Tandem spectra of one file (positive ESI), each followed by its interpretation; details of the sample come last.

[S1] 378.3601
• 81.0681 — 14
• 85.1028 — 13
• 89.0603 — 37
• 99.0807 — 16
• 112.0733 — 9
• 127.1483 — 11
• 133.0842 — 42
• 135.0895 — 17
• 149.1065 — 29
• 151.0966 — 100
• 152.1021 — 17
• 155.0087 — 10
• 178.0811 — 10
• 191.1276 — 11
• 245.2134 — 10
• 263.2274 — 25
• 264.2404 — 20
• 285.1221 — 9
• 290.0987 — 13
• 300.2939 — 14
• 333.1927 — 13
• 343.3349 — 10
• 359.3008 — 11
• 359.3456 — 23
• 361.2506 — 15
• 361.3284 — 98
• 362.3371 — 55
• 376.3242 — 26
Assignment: Fragments with one fitting formula: 149.1065 C9H13N2+, 127.1483 C9H19+, 99.0807 C6H11O+. tR 7.8 min.

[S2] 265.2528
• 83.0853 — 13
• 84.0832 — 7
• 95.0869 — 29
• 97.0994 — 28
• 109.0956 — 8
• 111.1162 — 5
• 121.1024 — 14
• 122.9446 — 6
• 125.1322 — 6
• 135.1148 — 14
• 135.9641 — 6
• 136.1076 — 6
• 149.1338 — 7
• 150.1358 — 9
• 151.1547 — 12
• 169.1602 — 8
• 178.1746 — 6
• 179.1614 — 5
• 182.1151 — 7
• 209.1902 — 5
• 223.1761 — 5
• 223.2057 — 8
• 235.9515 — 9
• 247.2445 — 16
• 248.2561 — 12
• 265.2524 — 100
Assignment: Ion formula C18H33O+; adduct and structure open. tR 7.8 min.

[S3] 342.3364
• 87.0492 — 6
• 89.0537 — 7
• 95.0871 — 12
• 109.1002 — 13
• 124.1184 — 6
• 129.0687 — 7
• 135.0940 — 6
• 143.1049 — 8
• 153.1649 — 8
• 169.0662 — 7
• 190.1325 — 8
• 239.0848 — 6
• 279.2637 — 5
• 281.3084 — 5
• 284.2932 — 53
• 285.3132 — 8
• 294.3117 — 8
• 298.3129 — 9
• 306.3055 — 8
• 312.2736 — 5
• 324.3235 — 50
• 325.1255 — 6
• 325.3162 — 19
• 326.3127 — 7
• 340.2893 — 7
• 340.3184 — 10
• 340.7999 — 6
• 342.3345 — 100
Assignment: Ion formula C21H44NO2+; adduct and structure open. tR 7.8 min.

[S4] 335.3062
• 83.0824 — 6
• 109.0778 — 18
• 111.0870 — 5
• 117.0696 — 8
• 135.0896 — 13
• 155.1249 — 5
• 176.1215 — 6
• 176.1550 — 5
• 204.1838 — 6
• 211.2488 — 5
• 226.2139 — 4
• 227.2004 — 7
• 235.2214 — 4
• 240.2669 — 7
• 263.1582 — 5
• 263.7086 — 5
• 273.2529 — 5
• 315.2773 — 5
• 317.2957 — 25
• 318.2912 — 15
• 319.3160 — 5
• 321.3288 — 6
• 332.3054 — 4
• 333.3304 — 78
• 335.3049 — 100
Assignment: Mass differences fit H2O to 317.2957. Fragments with one fitting formula: 117.0696 C9H9+. tR 7.8 min.

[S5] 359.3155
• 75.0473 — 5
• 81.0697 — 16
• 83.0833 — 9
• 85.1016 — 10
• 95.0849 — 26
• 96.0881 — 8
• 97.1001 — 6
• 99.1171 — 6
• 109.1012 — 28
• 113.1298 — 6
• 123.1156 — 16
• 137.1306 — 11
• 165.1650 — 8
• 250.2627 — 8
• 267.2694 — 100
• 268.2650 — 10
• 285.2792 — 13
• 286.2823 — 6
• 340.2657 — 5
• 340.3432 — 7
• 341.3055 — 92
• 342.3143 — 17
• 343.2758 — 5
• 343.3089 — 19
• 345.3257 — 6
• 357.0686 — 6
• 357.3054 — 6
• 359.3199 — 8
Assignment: Ion formula C21H43O4+; adduct and structure open. This scan alone may not settle the call. tR 7.9 min.

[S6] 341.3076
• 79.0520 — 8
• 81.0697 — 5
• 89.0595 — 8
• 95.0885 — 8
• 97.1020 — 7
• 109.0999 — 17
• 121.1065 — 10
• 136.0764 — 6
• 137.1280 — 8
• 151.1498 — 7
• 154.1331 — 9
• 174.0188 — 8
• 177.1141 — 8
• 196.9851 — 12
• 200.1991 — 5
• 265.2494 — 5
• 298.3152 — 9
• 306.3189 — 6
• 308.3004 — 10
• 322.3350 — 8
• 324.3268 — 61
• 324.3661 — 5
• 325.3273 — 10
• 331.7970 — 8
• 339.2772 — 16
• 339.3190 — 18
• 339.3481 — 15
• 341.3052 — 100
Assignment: Fragments with one fitting formula: 89.0595 C4H9O2+, 81.0697 C6H9+. tR 7.9 min.

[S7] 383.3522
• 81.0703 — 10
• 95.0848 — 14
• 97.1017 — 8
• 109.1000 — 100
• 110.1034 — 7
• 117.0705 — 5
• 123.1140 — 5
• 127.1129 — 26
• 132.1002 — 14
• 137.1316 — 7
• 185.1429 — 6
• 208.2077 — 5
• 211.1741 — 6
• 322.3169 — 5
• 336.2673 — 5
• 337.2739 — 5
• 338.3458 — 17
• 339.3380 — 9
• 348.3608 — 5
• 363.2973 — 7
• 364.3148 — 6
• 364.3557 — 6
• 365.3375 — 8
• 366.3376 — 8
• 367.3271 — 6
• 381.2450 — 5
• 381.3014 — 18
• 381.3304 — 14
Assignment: Tentative composition C24H47O3+. tR 7.9 min.
Fragment ions: 81.0703 C6H9+; 95.0848 C7H11+; 97.1017 C7H13+; 109.1000 C8H13+; 117.0705 C9H9+; 137.1316 C10H17+

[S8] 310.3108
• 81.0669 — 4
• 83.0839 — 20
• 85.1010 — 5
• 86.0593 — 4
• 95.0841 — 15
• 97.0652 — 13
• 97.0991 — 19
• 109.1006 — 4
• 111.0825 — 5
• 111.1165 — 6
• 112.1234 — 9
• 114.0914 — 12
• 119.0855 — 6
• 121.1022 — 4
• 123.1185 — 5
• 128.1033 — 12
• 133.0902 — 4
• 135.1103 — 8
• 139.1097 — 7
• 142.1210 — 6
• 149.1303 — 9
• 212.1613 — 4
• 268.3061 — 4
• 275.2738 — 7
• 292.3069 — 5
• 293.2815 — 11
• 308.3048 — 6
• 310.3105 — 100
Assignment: Tentative composition C20H40NO+. tR 7.9 min.

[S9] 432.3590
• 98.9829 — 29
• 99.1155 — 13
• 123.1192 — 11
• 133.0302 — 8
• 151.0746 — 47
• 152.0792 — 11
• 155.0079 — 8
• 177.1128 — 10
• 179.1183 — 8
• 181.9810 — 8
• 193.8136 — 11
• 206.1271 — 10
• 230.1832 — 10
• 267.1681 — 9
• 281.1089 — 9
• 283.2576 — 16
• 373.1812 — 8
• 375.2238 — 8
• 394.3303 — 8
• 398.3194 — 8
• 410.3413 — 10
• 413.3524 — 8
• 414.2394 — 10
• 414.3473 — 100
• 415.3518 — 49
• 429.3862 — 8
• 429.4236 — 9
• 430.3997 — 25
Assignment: Tentative composition C26H46N3O2+. This scan alone may not settle the call. tR 7.9 min.

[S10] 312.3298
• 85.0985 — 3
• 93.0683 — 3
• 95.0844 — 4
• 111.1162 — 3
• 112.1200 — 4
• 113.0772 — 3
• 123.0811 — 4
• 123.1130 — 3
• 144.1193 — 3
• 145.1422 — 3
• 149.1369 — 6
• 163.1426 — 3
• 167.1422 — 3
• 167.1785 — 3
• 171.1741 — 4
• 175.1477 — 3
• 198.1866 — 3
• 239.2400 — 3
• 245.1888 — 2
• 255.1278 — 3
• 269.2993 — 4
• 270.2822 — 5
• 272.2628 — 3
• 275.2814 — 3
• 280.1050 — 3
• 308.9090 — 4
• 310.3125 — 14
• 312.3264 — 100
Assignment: Mass differences fit C3H6 to 270.2822. Fragments with one fitting formula: 111.1162 C8H15+. tR 7.9 min.

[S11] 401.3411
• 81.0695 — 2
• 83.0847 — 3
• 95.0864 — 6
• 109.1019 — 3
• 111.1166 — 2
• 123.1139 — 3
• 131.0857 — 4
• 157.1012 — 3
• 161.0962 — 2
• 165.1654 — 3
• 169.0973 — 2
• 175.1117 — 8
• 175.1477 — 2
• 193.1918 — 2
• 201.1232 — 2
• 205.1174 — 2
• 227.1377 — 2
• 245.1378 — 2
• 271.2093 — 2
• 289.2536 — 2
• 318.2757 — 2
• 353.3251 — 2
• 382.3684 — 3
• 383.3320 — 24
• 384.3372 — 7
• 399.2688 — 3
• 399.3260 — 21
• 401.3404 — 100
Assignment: Ion formula C27H45O2+; adduct and structure open. tR 7.9 min.

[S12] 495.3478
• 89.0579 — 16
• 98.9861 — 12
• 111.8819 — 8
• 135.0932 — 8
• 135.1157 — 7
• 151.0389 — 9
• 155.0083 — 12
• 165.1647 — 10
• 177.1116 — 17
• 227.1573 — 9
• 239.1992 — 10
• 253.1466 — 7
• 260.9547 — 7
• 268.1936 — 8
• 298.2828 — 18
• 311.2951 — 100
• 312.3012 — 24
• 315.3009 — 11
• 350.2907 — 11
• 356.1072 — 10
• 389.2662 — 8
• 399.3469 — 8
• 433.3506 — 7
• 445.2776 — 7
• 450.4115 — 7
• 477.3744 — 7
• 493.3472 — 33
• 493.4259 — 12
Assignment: Tentative composition C32H47O4+. This scan alone may not settle the call. tR 7.9 min.

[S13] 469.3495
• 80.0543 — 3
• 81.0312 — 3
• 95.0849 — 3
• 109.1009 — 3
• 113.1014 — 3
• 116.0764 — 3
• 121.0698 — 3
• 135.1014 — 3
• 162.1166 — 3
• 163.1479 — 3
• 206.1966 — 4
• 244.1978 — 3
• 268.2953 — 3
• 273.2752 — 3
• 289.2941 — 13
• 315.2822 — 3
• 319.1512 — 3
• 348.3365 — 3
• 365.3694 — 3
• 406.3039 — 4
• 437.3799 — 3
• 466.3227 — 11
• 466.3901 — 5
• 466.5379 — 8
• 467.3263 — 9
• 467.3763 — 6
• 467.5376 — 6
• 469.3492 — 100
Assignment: Fragments with one fitting formula: 163.1479 C12H19+, 135.1014 C6H15O3+, 109.1009 C8H13+, 95.0849 C7H11+. tR 8.0 min.

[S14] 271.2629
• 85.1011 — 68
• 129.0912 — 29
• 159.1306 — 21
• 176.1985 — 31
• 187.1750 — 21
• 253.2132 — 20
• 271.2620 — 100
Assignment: Tentative composition C17H35O2+. tR 8.0 min.
Fragment ions: 85.1011 C6H13+; 129.0912 C7H13O2+; 271.2620 C17H35O2+ precursor

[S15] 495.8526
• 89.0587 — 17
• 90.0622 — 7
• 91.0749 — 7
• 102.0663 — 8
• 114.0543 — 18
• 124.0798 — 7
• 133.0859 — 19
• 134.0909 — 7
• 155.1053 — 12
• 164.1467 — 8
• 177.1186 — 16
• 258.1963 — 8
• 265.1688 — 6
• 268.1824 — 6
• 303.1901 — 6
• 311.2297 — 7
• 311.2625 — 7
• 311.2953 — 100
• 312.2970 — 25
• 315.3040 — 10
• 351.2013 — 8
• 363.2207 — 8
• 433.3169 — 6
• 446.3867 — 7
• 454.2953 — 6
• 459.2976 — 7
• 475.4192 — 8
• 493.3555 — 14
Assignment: Fragments with one fitting formula: 133.0859 C6H13O3+, 114.0543 C5H8NO2+, 102.0663 C3H8N3O+, 91.0749 C4H11O2+. tR 8.0 min.

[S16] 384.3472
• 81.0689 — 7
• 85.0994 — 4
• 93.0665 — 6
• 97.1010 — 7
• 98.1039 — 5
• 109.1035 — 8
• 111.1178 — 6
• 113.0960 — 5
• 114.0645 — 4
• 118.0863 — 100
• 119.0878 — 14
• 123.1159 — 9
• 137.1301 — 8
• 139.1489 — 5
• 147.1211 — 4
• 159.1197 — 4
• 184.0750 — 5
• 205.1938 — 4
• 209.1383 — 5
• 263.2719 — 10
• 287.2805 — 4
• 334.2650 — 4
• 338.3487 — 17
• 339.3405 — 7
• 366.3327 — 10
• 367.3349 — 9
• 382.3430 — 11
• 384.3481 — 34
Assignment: C23H46NO3+; most likely C23H45NO3 as [M+H]+. No structure assigned. Likely class: Carboxylic acids and derivatives. tR 8.0 min.
Fragment ions: 81.0689 C6H9+; 97.1010 C7H13+; 113.0960 C7H13O+; 118.0863 C5H12NO2+; 123.1159 C9H15+; 205.1938 C15H25+; 263.2719 C19H35+; 384.3481 C23H46NO3+ precursor

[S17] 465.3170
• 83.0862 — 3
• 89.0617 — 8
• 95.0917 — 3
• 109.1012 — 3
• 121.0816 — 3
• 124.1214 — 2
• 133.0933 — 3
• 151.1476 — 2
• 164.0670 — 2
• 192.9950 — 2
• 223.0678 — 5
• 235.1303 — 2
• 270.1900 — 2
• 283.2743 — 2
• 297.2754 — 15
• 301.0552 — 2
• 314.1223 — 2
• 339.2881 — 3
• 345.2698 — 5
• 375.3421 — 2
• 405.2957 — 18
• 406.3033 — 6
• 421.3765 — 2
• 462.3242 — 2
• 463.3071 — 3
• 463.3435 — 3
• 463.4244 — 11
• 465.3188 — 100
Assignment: Tentative composition C25H46NaO6+. This scan alone may not settle the call. tR 8.0 min.

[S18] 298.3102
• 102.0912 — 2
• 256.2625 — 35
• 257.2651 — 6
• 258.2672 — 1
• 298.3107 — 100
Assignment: C19H40NO+; most likely C19H39NO as [M+H]+. No structure assigned. tR 8.0 min.
Fragment ions: 102.0912 C5H12NO+; 256.2625 C16H34NO+; 298.3107 C19H40NO+ precursor

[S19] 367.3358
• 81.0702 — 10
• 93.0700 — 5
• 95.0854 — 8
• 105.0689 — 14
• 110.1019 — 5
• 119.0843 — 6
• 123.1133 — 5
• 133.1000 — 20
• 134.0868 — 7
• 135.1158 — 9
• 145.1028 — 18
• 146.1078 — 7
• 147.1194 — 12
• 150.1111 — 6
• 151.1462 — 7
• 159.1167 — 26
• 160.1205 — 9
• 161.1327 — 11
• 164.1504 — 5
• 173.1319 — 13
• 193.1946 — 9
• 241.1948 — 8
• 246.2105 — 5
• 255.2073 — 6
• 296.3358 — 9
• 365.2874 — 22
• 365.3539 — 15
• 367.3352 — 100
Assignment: Ion formula C27H43+; adduct and structure open. tR 8.0 min.

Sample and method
Species: Homo sapiens
Mass spectrometer: maXis
Study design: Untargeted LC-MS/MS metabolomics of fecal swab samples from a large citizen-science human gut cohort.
Material: feces
Extract: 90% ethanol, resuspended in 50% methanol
Study: AmericanGut3K dataset
